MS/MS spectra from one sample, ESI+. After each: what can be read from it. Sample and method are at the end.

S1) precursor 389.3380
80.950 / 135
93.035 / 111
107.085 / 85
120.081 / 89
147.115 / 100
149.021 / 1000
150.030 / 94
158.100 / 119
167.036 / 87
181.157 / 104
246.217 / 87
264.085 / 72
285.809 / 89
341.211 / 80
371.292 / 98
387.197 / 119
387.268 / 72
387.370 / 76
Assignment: Small ions: 120.081 C8H10N+, 107.085 C8H11+. tR 594 s.

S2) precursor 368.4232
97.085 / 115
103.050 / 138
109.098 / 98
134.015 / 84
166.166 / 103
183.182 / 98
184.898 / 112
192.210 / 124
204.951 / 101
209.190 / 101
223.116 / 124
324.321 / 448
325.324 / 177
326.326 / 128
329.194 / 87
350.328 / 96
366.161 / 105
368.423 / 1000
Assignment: Ion formula probably C25H54N+. This scan alone may not settle the call. Some main peaks are unassigned, so the spectrum may be mixed. tR 596 s.

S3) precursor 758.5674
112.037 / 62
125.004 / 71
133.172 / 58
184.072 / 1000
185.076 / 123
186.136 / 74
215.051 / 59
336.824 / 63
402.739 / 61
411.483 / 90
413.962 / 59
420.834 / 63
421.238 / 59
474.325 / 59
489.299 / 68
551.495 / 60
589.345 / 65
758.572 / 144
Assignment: Probably PC 34:2, C42H80NO8P, as [M+H]+. tR 599 s.

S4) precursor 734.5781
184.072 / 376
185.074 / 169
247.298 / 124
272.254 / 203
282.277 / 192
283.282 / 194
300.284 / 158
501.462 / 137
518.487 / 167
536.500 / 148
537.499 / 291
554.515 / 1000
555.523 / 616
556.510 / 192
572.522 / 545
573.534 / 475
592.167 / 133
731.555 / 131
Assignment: Losses from the precursor: C6H12O6 to 554.515. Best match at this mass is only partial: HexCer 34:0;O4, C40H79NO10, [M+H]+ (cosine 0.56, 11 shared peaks). tR 613 s.

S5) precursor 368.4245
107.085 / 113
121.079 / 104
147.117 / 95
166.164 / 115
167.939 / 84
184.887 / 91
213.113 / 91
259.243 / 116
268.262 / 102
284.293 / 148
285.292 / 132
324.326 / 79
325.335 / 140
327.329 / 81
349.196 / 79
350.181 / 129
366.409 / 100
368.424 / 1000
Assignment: Ion formula probably C25H54N+. This scan alone may not settle the call. tR 625 s.

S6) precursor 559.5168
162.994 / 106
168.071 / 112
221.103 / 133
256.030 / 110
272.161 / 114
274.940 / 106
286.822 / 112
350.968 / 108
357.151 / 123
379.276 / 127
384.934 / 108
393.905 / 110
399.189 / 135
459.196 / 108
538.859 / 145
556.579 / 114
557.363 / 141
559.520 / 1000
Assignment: Ion formula probably C34H68N2NaO2+. Another ion of the same compound would help confirm this. Some main peaks are unassigned, so the spectrum may be mixed. tR 635 s.

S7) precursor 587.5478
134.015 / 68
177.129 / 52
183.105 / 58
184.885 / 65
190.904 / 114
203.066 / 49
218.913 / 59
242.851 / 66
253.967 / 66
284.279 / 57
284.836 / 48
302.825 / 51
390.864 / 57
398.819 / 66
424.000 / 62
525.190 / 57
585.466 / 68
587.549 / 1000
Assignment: Ion formula probably C36H72N2NaO2+. Another ion of the same compound would help confirm this. tR 639 s.

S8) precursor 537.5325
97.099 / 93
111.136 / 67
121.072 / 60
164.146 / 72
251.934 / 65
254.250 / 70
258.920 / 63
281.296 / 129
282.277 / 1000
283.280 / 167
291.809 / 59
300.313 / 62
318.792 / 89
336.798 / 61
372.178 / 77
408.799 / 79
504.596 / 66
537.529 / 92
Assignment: Ion formula probably C34H69N2O2+. This scan alone may not settle the call. tR 640 s.

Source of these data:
Organism or sample type: Mus musculus
Mass spectrometer: maXis
Health: healthy
Genotype: germ free
Sex: female
Extract: ethanol-water (9:1)
Method: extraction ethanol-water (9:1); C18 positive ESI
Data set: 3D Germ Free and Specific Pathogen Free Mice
Keywords: mouse
MassIVE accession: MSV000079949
